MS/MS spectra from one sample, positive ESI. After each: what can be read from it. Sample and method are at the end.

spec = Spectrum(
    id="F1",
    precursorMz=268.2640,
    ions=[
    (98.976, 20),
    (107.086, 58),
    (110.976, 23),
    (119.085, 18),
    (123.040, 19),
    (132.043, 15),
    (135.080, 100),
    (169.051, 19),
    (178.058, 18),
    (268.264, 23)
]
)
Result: The ion is C17H34NO+. A better scan would help confirm this. Retention time: 346 s.

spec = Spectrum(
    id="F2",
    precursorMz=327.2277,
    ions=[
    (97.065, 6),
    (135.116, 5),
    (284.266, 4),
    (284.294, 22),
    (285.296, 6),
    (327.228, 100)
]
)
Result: By mass alone: 135.116 C10H15+, 97.065 C6H9O+. No formula scored well. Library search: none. Retention time: 506 s.

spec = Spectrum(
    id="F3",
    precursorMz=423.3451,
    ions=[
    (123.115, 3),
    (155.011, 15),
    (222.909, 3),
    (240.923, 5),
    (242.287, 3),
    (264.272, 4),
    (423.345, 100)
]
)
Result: Ion formula probably C24H48NaO4+. Retention time: 514 s.

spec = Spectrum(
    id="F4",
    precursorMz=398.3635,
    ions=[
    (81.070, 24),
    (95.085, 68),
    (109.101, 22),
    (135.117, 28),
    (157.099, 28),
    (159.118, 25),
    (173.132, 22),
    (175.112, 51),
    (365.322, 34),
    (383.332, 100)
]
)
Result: By mass alone: 173.132 C13H17+, 159.118 C12H15+, 135.117 C10H15+, 95.085 C7H11+, 81.070 C6H9+. No formula scored well. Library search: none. Retention time: 531 s.

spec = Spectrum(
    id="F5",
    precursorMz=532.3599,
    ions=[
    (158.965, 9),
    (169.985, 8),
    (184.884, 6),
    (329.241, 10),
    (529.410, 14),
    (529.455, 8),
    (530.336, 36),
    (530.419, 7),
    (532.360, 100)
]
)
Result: Ion formula probably C29H51NNaO6+. A better scan would help confirm this. Retention time: 544 s.

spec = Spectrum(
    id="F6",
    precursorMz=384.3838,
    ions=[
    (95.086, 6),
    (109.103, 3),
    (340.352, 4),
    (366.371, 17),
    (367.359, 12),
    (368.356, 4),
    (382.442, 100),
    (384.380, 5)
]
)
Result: The ion is C24H50NO2+. Much of the strong signal is not assigned to this ion. Retention time: 565 s.

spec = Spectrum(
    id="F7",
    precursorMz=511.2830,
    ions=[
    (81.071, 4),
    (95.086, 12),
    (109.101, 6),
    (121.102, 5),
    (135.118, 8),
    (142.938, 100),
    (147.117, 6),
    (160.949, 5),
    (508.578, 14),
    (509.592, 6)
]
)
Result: By mass alone: 147.117 C11H15+, 135.118 C10H15+, 121.102 C9H13+, 109.101 C8H13+, 95.086 C7H11+. No formula scored well. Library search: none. Retention time: 575 s.

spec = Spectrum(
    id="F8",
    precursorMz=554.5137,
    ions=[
    (142.939, 47),
    (199.169, 4),
    (252.270, 15),
    (264.269, 100, "C18H34N+"),
    (265.272, 18),
    (282.280, 25, "C18H36NO+"),
    (283.280, 6),
    (488.486, 5),
    (536.504, 6, "C34H66NO3+"),
    (551.632, 3)
]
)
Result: Tentatively the lipid Cer 34:1;O3 (C34H67NO4, [M+H]+). Retention time: 577 s.

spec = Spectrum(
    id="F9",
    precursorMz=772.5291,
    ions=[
    (184.072, 55, "C9H12O4+•"),
    (185.076, 9),
    (226.953, 46),
    (362.927, 12),
    (385.275, 100, "C25H37O3+"),
    (386.279, 32),
    (387.277, 9),
    (388.265, 15, "C27H34NO+"),
    (631.505, 12),
    (770.841, 27)
]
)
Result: Ion formula probably C45H75NO7P+. Class: Glycerophospholipids. Retention time: 594 s.

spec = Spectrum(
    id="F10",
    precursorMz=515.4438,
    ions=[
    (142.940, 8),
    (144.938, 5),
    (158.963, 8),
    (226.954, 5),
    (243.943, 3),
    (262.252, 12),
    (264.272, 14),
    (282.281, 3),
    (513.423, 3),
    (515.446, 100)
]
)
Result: Ion formula probably C32H60NaO3+. Another ion of the same compound would help confirm this. Retention time: 620 s.

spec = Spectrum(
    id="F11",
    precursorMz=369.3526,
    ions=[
    (95.085, 32, "C7H11+"),
    (105.070, 25, "C8H9+"),
    (109.101, 38, "C8H13+"),
    (119.085, 24, "C9H11+"),
    (133.101, 27, "C10H13+"),
    (135.118, 29, "C10H15+"),
    (147.117, 100, "C11H15+"),
    (161.134, 71, "C12H17+"),
    (175.149, 28, "C13H19+"),
    (369.350, 30, "C27H45+ (precursor)")
]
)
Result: Tentatively 5beta-cholestane-3alpha,7alpha-diol, CC(C)CCCC(C)C1CCC2C3C(O)CC4CC(O)CCC4(C)C3CCC12C or a related isomer (C27H48O2, [M+H-2H2O]+). Retention time: 629 s.
Possible structures for C27H48O2 [M+H-2H2O]+ (probability): 5-beta-cholestan-3-beta,6-beta-diol, CC(C)CCCC(C)C1CCC2C3CC(O)C4CC(O)CCC4(C)C3CCC12C (13%); CC(C)CCCC(C)C1CCC2C3CCC4CC(O)CC(O)C4(C)C3CCC12C (6%); 5beta-cholestane-3alpha,7alpha-diol, CC(C)CCCC(C)C1CCC2C3C(O)CC4CC(O)CCC4(C)C3CCC12C (5%); 5alpha-Hydroxycholesterol, CC(C)CCCC(C)C1CCC2C3CCC4(O)CC(O)CCC4(C)C3CCC12C (5%); other (71%)

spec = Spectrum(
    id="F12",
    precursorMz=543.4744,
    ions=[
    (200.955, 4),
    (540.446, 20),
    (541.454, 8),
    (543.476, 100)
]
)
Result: Ion formula probably C34H64NaO3+. Another ion of the same compound would help confirm this. Retention time: 644 s.

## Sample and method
Organism or sample type: Mus musculus
Mass spectrometer: impact
Preparation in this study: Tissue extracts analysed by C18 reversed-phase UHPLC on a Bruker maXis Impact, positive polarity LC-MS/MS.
Material: cervix
Method: C18 RP-UHPLC positive maXis Impact
